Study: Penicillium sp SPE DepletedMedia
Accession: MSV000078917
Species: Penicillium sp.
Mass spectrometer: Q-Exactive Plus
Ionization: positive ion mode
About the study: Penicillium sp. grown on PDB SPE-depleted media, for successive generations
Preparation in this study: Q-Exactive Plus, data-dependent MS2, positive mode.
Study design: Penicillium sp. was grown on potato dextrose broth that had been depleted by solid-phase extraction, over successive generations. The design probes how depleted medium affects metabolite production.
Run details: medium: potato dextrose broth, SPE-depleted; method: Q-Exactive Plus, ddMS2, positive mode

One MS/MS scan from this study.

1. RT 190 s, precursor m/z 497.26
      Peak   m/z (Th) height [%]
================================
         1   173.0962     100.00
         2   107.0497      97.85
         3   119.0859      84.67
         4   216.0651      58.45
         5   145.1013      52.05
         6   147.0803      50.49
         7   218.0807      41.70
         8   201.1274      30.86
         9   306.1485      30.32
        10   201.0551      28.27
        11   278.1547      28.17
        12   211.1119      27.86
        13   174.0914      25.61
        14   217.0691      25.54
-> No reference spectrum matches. No formula scored well. By mass alone: 145.1013 C11H13+, 119.0859 C9H11+, 107.0497 C7H7O+.
